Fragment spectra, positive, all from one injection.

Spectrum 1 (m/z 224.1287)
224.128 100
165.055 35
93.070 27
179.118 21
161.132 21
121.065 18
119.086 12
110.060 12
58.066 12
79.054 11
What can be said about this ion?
Tentative composition C12H18NO3+. This scan alone may not settle the call. RT 105 s.
Peaks: 58.066 C3H8N+; 79.054 C6H7+; 93.070 C7H9+; 110.060 C6H8NO+; 119.086 C9H11+; 121.065 C8H9O+; 165.055 C9H9O3+ loss of C3H9N; 224.128 precursor

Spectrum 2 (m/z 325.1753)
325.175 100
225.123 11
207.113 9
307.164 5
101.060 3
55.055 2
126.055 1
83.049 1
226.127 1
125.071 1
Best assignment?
Composition C16H25N2O5+; not identified further. This scan alone may not settle the call. RT 116 s.
Peaks: 55.055 C4H7+; 83.049 C5H7O+; 101.060 C5H9O2+; 125.071 C6H9N2O+; 126.055 C6H8NO2+; 207.113 C11H15N2O2+; 225.123 C11H17N2O3+; 307.164 C16H23N2O4+ loss of H2O; 325.175 precursor

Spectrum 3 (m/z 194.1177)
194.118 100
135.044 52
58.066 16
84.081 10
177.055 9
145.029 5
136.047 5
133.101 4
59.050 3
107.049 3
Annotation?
Ion C11H16NO2+, likely [M+H]+ of C11H15NO2; structure open. RT 98 s.
Peaks: 58.066 C3H8N+; 59.050 C3H7O+; 84.081 C5H10N+; 107.049 C7H7O+ loss of C4H9NO; 135.044 C8H7O2+ loss of C3H9N; 194.118 precursor

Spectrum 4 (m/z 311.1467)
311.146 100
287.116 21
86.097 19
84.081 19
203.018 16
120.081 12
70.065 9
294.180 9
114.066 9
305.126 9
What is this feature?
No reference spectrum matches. No formula scored well. Fragments with one fitting formula: 120.081 C8H10N+, 86.097 C5H12N+, 84.081 C5H10N+, 70.065 C4H8N+. RT 132 s.

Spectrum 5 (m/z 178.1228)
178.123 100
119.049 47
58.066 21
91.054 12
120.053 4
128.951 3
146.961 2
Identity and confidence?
Composition C11H16NO+; not identified further. This scan alone may not settle the call. RT 66 s.
Peaks: 58.066 C3H8N+; 91.054 C7H7+ loss of C4H9NO; 119.049 C8H7O+ loss of C3H9N; 178.123 precursor
Chance of each structure for C11H16NO [M]+: 34% (2-formylphenyl)methyl-trimethylazanium, C[N+](C)(C)Cc1ccccc1C=O; 17% (3-formylphenyl)methyl-trimethylazanium, C[N+](C)(C)Cc1cccc(C=O)c1; 7% trimethyl(phenacyl)azanium, C[N+](C)(C)CC(=O)c1ccccc1; 5% (4-formylphenyl)methyl-trimethylazanium, C[N+](C)(C)Cc1ccc(C=O)cc1; 37% not listed

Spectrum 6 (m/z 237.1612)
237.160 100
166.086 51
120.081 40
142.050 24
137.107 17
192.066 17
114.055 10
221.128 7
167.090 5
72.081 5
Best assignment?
Tentative composition C13H21N2O2+. RT 63 s.
Peaks: 72.081 C4H10N+; 114.055 C5H8NO2+; 120.081 C8H10N+; 137.107 C8H13N2+; 166.086 C9H12NO2+ loss of C4H9N; 221.128 C12H17N2O2+ loss of CH4; 237.160 precursor

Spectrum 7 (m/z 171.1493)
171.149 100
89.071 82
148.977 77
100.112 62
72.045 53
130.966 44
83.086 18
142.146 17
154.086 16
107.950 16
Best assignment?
Ion C9H19N2O+, likely [M+H]+ of C9H18N2O; structure open. RT 77 s.
Peaks: 72.045 C3H6NO+ loss of C6H13N; 83.086 C6H11+ loss of C3H8N2O; 89.071 C3H9N2O+ loss of C6H10; 100.112 C6H14N+ loss of C3H5NO; 171.149 precursor

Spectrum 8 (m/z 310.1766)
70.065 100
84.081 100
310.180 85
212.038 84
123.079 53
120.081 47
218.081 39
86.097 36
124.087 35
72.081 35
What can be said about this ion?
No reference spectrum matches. No formula scored well. Fragments with one fitting formula: 120.081 C8H10N+, 86.097 C5H12N+, 84.081 C5H10N+, 72.081 C4H10N+, 70.065 C4H8N+. RT 43 s.

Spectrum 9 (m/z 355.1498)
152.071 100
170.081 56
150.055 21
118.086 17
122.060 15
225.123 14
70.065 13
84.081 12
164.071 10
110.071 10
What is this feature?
Ion C16H23N2O7+, likely [M+H]+ of C16H22N2O7; structure open. RT 58 s.
Peaks: 70.065 C4H8N+; 84.081 C5H10N+; 118.086 C5H12NO2+; 122.060 C7H8NO+; 150.055 C8H8NO2+; 152.071 C8H10NO2+; 164.071 C9H10NO2+; 170.081 C8H12NO3+; 225.123 C11H17N2O3+

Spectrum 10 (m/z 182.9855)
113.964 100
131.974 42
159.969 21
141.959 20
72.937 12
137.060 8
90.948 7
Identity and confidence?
Reads as inorganic or metal-containing ion. RT 67 s.

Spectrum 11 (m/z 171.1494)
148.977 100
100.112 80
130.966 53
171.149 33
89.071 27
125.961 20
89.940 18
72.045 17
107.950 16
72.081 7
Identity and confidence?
Ion C9H19N2O+, likely [M+H]+ of C9H18N2O; structure open. Much of the strong signal is not assigned to this ion. RT 3 s.

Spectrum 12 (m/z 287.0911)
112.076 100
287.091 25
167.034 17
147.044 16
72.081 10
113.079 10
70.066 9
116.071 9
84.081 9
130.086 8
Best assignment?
Composition C16H15O5+; not identified further. Much of the strong signal is not assigned to this ion. RT 92 s.

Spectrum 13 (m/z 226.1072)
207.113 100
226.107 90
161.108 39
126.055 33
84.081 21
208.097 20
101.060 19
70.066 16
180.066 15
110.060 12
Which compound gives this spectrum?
Tentative composition C11H16NO4+. RT 60 s.
Peaks: 70.066 C4H8N+; 84.081 C5H10N+; 101.060 C5H9O2+; 110.060 C6H8NO+; 126.055 C6H8NO2+; 180.066 C9H10NO3+ loss of C2H6O; 208.097 C11H14NO3+ loss of H2O; 226.107 precursor

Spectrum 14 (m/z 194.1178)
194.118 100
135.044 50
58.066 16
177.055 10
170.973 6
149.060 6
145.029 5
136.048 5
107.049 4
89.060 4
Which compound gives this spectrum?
Ion C11H16NO2+, likely [M+H]+ of C11H15NO2; structure open. RT 66 s.
Peaks: 58.066 C3H8N+; 107.049 C7H7O+ loss of C4H9NO; 135.044 C8H7O2+ loss of C3H9N; 149.060 C9H9O2+ loss of C2H7N; 194.118 precursor

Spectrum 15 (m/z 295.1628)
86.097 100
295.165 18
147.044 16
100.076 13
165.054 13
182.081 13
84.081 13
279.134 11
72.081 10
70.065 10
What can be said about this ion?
[M+H]+ of C15H22N2O4; probably H-Leu-Tyr-OH, CC(C)CC(N)C(=O)NC(Cc1ccc(O)cc1)C(=O)O or a near isomer. Class: Carboxylic acids and derivatives. RT 77 s.
Peaks: 70.065 C4H8N+; 72.081 C4H10N+; 84.081 C5H10N+; 86.097 C5H12N+; 100.076 C5H10NO+; 147.044 C9H7O2+; 165.054 C9H9O3+; 182.081 C9H12NO3+; 279.134 C14H19N2O4+ loss of CH4; 295.165 precursor
Chance of each structure for C15H22N2O4 [M+H]+: 31% H-Leu-Tyr-OH, CC(C)CC(N)C(=O)NC(Cc1ccc(O)cc1)C(=O)O; 9% Ile-Tyr, CCC(C)C(N)C(=O)NC(Cc1ccc(O)cc1)C(=O)O; 60% not listed

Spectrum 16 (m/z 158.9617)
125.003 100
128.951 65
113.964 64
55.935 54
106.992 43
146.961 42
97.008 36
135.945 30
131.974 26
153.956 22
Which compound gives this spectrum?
Reads as inorganic or metal-containing ion. RT 62 s.

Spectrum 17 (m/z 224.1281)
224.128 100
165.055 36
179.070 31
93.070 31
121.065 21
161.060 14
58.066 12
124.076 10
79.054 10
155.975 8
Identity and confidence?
Tentative composition C12H18NO3+. RT 85 s.
Peaks: 58.066 C3H8N+; 79.054 C6H7+; 93.070 C7H9+; 121.065 C8H9O+; 124.076 C7H10NO+; 161.060 C10H9O2+ loss of C2H9NO; 165.055 C9H9O3+ loss of C3H9N; 179.070 C10H11O3+ loss of C2H7N; 224.128 precursor

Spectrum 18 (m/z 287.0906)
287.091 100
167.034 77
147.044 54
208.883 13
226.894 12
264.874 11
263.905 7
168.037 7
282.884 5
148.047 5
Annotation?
Likely Sakuranetin, COc1cc(O)c2c(c1)OC(c1ccc(O)cc1)CC2=O (C16H14O5, [M+H]+). RT 3 s.
Peaks: 147.044 C9H7O2+; 167.034 C8H7O4+; 287.091 precursor
Chance of each structure for C16H14O5 [M+H]+: 72% Sakuranetin, COc1cc(O)c2c(c1)OC(c1ccc(O)cc1)CC2=O; 5% Poriol, Cc1c(O)cc2c(c1O)C(=O)CC(c1ccc(O)cc1)O2; 4% COc1cc(O)cc2c1C(=O)CC(c1ccc(O)cc1)O2; 19% not listed

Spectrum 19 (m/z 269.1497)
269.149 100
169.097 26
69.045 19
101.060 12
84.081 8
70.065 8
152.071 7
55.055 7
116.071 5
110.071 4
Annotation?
Tentative composition C13H21N2O4+. This spectrum alone may not be enough to confirm it. RT 34 s.
Peaks: 55.055 C4H7+; 69.045 C3H5N2+; 70.065 C4H8N+; 84.081 C5H10N+; 101.060 C5H9O2+; 116.071 C5H10NO2+; 152.071 C8H10NO2+; 169.097 C8H13N2O2+; 269.149 precursor

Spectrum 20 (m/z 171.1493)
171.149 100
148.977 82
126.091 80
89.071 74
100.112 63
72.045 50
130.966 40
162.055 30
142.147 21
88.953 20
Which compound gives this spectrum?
Ion C9H19N2O+, likely [M+H]+ of C9H18N2O; structure open. This scan alone may not settle the call. RT 90 s.
Peaks: 72.045 C3H6NO+ loss of C6H13N; 89.071 C3H9N2O+ loss of C6H10; 100.112 C6H14N+ loss of C3H5NO; 126.091 C7H12NO+ loss of C2H7N; 171.149 precursor
Chance of each structure for C9H18N2O [M+H]+: 10% 3-Cyclohexyl-1,1-dimethylurea, CN(C)C(=O)NC1CCCCC1; 3% 1-Cyclohexyl-3-ethylurea, CCNC(=O)NC1CCCCC1; 87% not listed

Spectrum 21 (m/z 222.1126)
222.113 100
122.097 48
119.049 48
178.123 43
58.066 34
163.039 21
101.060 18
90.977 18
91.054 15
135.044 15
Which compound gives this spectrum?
Composition C12H16NO3+; not identified further. This scan alone may not settle the call. RT 74 s.
Peaks: 58.066 C3H8N+; 91.054 C7H7+; 101.060 C5H9O2+; 119.049 C8H7O+; 122.097 C8H12N+; 135.044 C8H7O2+ loss of C4H9NO; 163.039 C9H7O3+ loss of C3H9N; 178.123 C11H16NO+ loss of CO2; 222.113 precursor

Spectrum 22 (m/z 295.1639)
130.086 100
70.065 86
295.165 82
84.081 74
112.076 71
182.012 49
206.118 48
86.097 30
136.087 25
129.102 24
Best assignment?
Tentatively H-Leu-Tyr-OH, CC(C)CC(N)C(=O)NC(Cc1ccc(O)cc1)C(=O)O or a related isomer (C15H22N2O4, [M+H]+). This scan alone may not settle the call. RT 97 s.
Peaks: 70.065 C4H8N+; 84.081 C5H10N+; 86.097 C5H12N+; 112.076 C6H10NO+; 129.102 C6H13N2O+; 130.086 C6H12NO2+; 206.118 C12H16NO2+ loss of C3H7NO2; 295.165 precursor
Chance of each structure for C15H22N2O4 [M+H]+: 29% 2-(6-aminohexanoylamino)-3-(4-hydroxyphenyl)propanoic acid, NCCCCCC(=O)NC(Cc1ccc(O)cc1)C(=O)O; 18% H-Leu-Tyr-OH, CC(C)CC(N)C(=O)NC(Cc1ccc(O)cc1)C(=O)O; 9% Ile-Tyr, CCC(C)C(N)C(=O)NC(Cc1ccc(O)cc1)C(=O)O; 4% H-Tyr-Ile-OH, CCC(C)C(NC(=O)C(N)Cc1ccc(O)cc1)C(=O)O; 40% not listed

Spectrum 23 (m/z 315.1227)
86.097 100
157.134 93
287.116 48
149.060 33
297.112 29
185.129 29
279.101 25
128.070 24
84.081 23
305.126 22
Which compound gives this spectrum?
Reads as calcium adduct ion (CaC12H23N2O5+). RT 132 s.

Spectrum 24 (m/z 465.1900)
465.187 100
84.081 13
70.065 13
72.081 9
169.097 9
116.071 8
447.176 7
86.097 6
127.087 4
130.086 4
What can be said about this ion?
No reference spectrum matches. Formula candidates: C21H30N4O6P+, score 0.20. Fragments with one fitting formula: 116.071 C5H10NO2+, 86.097 C5H12N+, 84.081 C5H10N+, 72.081 C4H10N+, 70.065 C4H8N+. RT 89 s.

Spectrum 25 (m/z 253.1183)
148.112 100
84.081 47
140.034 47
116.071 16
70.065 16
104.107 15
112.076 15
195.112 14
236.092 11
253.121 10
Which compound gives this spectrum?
Ion C12H17N2O4+, likely [M+H]+ of C12H16N2O4; structure open. This scan alone may not settle the call. RT 48 s.
Peaks: 70.065 C4H8N+; 84.081 C5H10N+; 112.076 C6H10NO+; 116.071 C5H10NO2+; 140.034 C6H6NO3+; 148.112 C10H14N+; 195.112 C10H15N2O2+ loss of C2H2O2; 236.092 C12H14NO4+ loss of NH3; 253.121 precursor

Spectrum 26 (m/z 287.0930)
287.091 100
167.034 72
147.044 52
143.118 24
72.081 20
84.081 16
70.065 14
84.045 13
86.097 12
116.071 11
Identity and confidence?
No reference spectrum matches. No formula scored well. Fragments with one fitting formula: 86.097 C5H12N+, 84.081 C5H10N+, 84.045 C4H6NO+, 72.081 C4H10N+, 70.065 C4H8N+. RT 61 s.

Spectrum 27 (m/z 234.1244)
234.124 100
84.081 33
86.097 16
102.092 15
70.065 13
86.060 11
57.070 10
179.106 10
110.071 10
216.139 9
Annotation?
Tentative composition C12H16N3O2+. This scan alone may not settle the call. RT 113 s.
Peaks: 57.070 C4H9+; 70.065 C4H8N+; 84.081 C5H10N+; 86.060 C4H8NO+; 86.097 C5H12N+; 102.092 C5H12NO+; 110.071 C5H8N3+; 179.106 C11H15O2+ loss of CHN3; 234.124 precursor

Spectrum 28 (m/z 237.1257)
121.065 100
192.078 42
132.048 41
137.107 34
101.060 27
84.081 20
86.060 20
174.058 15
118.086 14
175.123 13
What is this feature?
Ion C12H17N2O3+, likely [M+H]+ of C12H16N2O3; structure open. RT 50 s.
Peaks: 84.081 C5H10N+; 86.060 C4H8NO+; 101.060 C5H9O2+; 118.086 C5H12NO2+; 121.065 C8H9O+; 137.107 C8H13N2+; 175.123 C11H15N2+ loss of CH2O3; 192.078 C11H12O3+•

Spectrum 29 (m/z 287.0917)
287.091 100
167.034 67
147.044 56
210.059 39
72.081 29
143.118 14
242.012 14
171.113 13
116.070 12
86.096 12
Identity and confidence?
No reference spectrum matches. No formula scored well. Fragments with one fitting formula: 116.070 C5H10NO2+, 86.096 C5H12N+, 72.081 C4H10N+. RT 71 s.

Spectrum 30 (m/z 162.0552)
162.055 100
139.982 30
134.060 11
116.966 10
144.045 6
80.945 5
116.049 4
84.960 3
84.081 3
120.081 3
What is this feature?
Ion C9H8NO2+, likely [M+H]+ of C9H7NO2; structure open. RT 33 s.

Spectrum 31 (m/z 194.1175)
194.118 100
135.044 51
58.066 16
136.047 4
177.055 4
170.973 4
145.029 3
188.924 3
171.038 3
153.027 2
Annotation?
Composition C11H16NO2+; not identified further. This scan alone may not settle the call. RT 3 s.
Peaks: 58.066 C3H8N+; 135.044 C8H7O2+ loss of C3H9N; 194.118 precursor
Chance of each structure for C11H16NO2 [M]+: 30% (4-carboxyphenyl)methyl-trimethylazanium, C[N+](C)(C)Cc1ccc(C(=O)O)cc1; 3% (3-carboxyphenyl)methyl-trimethylazanium, C[N+](C)(C)Cc1cccc(C(=O)O)c1; 67% not listed

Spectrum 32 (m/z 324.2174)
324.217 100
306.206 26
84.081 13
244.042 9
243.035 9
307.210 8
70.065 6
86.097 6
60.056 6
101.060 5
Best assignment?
Ion C18H30NO4+, likely [M+H]+ of C18H29NO4; structure open. RT 104 s.
Peaks: 70.065 C4H8N+; 84.081 C5H10N+; 86.097 C5H12N+; 101.060 C5H9O2+; 306.206 C18H28NO3+ loss of H2O; 324.217 precursor

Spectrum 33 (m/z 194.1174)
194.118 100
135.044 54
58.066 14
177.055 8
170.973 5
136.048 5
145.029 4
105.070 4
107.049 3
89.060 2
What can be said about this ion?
[M]+ of C11H16NO2; best candidate, uncertain: (4-carboxyphenyl)methyl-trimethylazanium, C[N+](C)(C)Cc1ccc(C(=O)O)cc1. RT 76 s.
Peaks: 58.066 C3H8N+; 105.070 C8H9+ loss of C3H7NO2; 107.049 C7H7O+ loss of C4H9NO; 135.044 C8H7O2+ loss of C3H9N; 194.118 precursor
Chance of each structure for C11H16NO2 [M]+: 54% (4-carboxyphenyl)methyl-trimethylazanium, C[N+](C)(C)Cc1ccc(C(=O)O)cc1; 6% (3-carboxyphenyl)methyl-trimethylazanium, C[N+](C)(C)Cc1cccc(C(=O)O)c1; 40% not listed

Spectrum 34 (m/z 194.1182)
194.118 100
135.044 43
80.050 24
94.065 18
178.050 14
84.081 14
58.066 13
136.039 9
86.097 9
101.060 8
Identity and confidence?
Ion C11H16NO2+, likely [M+H]+ of C11H15NO2; structure open. RT 30 s.
Peaks: 58.066 C3H8N+; 80.050 C5H6N+; 84.081 C5H10N+; 86.097 C5H12N+; 94.065 C6H8N+; 101.060 C5H9O2+ loss of C6H7N; 135.044 C8H7O2+ loss of C3H9N; 136.039 C7H6NO2+ loss of C4H10; 194.118 precursor

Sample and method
Sample origin: Mus musculus
Instrument: Q Exactive
Study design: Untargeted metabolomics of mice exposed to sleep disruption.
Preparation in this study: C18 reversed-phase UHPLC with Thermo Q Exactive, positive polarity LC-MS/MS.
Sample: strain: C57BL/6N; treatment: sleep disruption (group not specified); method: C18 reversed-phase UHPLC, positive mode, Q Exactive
Data set: ONR MouseStudy
